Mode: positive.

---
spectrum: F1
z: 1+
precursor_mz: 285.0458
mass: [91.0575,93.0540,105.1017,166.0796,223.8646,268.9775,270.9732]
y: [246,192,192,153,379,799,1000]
Likely inorganic or metal-containing ion. RT 6 s.

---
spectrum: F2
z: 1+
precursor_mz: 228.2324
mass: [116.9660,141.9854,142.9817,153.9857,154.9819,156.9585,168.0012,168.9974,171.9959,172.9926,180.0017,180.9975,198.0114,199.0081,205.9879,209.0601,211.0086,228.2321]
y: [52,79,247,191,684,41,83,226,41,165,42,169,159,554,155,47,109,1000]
Tentative composition C14H30NO+. This scan alone may not settle the call. Some main peaks are unassigned, so the spectrum may be mixed. RT 18 s.

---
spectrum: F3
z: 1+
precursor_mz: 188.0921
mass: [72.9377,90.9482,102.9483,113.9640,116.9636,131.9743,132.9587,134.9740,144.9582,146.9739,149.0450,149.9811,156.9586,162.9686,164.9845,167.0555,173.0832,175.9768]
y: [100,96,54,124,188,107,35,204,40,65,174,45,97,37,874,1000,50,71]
Likely siloxane background ion. This scan alone may not settle the call. RT 21 s.

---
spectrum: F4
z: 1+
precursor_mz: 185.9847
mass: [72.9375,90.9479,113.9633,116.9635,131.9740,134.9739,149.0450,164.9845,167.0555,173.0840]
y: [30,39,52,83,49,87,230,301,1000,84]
Likely inorganic or metal-containing ion. RT 26 s.

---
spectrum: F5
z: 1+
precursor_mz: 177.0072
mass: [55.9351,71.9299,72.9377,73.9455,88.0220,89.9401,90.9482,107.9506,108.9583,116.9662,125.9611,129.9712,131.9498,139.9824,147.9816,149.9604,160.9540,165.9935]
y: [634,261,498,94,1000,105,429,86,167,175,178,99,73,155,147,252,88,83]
Likely inorganic or metal-containing ion. RT 26 s.

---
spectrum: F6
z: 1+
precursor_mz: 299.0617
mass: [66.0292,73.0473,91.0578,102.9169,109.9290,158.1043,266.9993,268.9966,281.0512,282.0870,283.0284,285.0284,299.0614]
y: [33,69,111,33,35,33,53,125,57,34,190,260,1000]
Likely metal adduct ion. RT 30 s.

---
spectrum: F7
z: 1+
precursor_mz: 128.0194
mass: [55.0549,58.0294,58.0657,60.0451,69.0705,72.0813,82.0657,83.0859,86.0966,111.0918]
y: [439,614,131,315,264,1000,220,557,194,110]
No confident match or formula. RT 35 s.

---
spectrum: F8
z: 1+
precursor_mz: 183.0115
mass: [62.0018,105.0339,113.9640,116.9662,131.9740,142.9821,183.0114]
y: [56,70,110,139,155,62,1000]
Likely inorganic or metal-containing ion. RT 35 s.

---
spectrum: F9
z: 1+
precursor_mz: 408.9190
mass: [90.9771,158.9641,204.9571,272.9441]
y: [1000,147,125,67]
Likely inorganic or metal-containing ion. RT 37 s.

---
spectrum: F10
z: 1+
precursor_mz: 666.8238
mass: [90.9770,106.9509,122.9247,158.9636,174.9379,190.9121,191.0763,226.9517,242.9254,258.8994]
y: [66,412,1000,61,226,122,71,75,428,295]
Likely inorganic or metal-containing ion. RT 37 s.

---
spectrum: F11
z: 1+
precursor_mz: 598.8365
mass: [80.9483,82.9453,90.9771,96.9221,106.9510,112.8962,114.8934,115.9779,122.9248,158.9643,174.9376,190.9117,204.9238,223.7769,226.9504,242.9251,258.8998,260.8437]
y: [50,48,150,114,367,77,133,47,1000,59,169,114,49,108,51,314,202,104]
Likely inorganic or metal-containing ion. RT 39 s.

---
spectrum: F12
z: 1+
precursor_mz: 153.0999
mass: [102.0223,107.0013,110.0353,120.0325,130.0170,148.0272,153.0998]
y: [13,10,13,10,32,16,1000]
Composition C6H14N2NaO+; not identified further. This ion alone may not settle the call. RT 41 s.

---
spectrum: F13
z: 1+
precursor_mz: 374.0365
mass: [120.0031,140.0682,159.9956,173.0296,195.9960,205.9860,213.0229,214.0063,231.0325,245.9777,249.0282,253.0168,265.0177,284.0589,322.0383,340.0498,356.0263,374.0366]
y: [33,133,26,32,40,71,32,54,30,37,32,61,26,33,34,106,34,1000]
Neutral losses: H2O to 356.0263, H2S to 340.0498. RT 41 s.

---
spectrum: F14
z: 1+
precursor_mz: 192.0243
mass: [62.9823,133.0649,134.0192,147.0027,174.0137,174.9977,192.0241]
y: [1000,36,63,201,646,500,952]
Neutral losses: NH3 to 174.9977, H2O to 174.0137, CH3NO to 147.0027, C5H7NO3 to 62.9823. RT 41 s.

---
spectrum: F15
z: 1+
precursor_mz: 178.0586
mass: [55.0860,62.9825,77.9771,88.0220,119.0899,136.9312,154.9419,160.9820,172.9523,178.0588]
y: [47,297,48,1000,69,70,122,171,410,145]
Tentative composition C6H9N3NaO2+. Possibly formed in the source. Some main peaks are unassigned, so the spectrum may be mixed. RT 44 s.

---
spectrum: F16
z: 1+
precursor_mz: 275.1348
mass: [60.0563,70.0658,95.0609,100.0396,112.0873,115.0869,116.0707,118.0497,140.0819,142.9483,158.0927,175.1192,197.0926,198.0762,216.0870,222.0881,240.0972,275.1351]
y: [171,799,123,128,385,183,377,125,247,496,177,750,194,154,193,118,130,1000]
Tentatively 5-carbamimidamido-2-(3-carboxypropanoylamino)pentanoic acid, NC(N)=NCCCC(NC(=O)CCC(=O)O)C(=O)O or a related isomer (C10H18N4O5, [M+H]+). Class: Carboxylic acids and derivatives. RT 51 s.
Fragment ions: 275.1351: C10H19N4O5+ (precursor); 222.0881: C10H12N3O3+ (loss of 2 H2O + NH3); 216.0870: C9H14NO5+ (loss of CH5N3); 198.0762: C9H12NO4+ (loss of CH7N3O); 197.0926: C9H13N2O3+ (loss of CH6N2O2); 175.1192: C6H15N4O2+ (loss of C4H4O3); 158.0927: C6H12N3O2+ (loss of C4H7NO3); 140.0819: C6H10N3O+ (loss of C4H9NO4); 118.0497: C4H8NO3+ (loss of C6H11N3O2); 116.0707: C5H10NO2+ (loss of C5H9N3O3); 115.0869: C5H11N2O+ (loss of C5H8N2O4); 112.0873: C5H10N3+ (loss of C5H9NO5); 100.0396: C4H6NO2+ (loss of C6H13N3O3); 95.0609: C5H7N2+ (loss of C5H12N2O5); 70.0658: C4H8N+
Chance of each structure for C10H18N4O5 [M+H]+: 5-carbamimidamido-2-(3-carboxypropanoylamino)pentanoic acid, NC(N)=NCCCC(NC(=O)CCC(=O)O)C(=O)O (0.11); not listed (0.89)

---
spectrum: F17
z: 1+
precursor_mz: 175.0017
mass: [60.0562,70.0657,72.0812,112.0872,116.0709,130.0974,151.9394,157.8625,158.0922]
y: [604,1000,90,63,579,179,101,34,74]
Tentative composition C5H4KN4O+. This ion alone may not settle the call. Some main peaks are unassigned, so the spectrum may be mixed. RT 53 s.

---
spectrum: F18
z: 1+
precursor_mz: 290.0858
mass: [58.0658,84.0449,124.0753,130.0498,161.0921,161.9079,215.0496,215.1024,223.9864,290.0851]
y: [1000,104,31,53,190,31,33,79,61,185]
Low-mass fragments fit 130.0498 C5H8NO3+, 84.0449 C4H6NO+. RT 54 s.

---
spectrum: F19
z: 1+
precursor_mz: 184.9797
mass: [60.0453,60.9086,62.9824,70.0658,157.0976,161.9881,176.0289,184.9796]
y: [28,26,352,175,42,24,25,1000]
No annotation. RT 55 s.

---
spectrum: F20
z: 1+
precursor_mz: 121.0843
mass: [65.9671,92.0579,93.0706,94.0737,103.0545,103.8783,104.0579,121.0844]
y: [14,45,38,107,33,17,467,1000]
Tentative composition C8H10N+. What was isolated is the M+1 isotope of that ion. RT 56 s.

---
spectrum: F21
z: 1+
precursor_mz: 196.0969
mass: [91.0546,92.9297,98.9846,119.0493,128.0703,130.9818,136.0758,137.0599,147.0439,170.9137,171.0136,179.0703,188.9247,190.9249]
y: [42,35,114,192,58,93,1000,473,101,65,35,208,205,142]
Tentatively Tyrosine methyl ester, COC(=O)C(N)Cc1ccc(O)cc1 (C10H13NO3, [M+H]+). Class: Carboxylic acids and derivatives. RT 60 s.
Fragment ions: 179.0703: C10H11O3+ (loss of NH3); 147.0439: C9H7O2+ (loss of CH7NO); 137.0599: C8H9O2+ (loss of C2H5NO); 136.0758: C8H10NO+ (loss of C2H4O2); 128.0703: C6H10NO2+ (loss of C4H4O); 119.0493: C8H7O+ (loss of C2H7NO2); 91.0546: C7H7+ (loss of C3H7NO3)
Chance of each structure for C10H13NO3 [M+H]+: Tyrosine methyl ester, COC(=O)C(N)Cc1ccc(O)cc1 (0.56); methyl 2-amino-3-(2-hydroxyphenyl)propanoate, COC(=O)C(N)Cc1ccccc1O (0.03); not listed (0.41)

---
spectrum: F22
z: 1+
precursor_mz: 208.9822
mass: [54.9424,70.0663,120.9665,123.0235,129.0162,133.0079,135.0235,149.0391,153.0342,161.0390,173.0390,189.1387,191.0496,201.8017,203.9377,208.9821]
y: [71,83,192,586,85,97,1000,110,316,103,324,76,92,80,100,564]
Composition C3H7NaO7P+; not identified further. This ion alone may not settle the call. Some main peaks are unassigned, so the spectrum may be mixed. RT 65 s.

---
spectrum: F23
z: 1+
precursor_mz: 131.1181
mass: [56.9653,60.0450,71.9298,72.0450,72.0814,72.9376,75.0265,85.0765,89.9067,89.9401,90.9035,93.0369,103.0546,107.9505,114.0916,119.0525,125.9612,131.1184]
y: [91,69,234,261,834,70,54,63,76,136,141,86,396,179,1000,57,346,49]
Tentatively N-acetylputrescine, CC(=O)NCCCCN (C6H14N2O, [M+H]+). Class: Carboximidic acids and derivatives. RT 68 s.
Fragment ions: 131.1184: C6H15N2O+ (precursor); 114.0916: C6H12NO+ (loss of NH3); 85.0765: C4H9N2+ (loss of C2H6O); 72.0814: C4H10N+ (loss of C2H5NO); 72.0450: C3H6NO+ (loss of C3H9N); 60.0450: C2H6NO+ (loss of C4H9N)
Chance of each structure for C6H14N2O [M+H]+: N-acetylputrescine, CC(=O)NCCCCN (0.56); not listed (0.44)

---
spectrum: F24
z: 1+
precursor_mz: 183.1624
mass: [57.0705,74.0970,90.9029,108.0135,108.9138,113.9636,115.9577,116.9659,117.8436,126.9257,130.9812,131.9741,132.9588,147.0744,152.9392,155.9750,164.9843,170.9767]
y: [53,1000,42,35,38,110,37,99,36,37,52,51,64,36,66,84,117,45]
Low-mass fragments fit 74.0970 C4H12N+. RT 71 s.

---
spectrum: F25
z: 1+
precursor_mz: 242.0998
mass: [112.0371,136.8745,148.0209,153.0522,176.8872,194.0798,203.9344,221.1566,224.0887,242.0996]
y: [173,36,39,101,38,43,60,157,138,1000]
Composition C9H17NNaO5+; not identified further. This ion alone may not settle the call. RT 75 s.

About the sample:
Organism: Escherichia coli
MS platform: Q Exactive HF
Preparation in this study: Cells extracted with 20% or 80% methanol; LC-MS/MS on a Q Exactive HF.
Extract: 80% methanol
Genotype: cutA deletion
Data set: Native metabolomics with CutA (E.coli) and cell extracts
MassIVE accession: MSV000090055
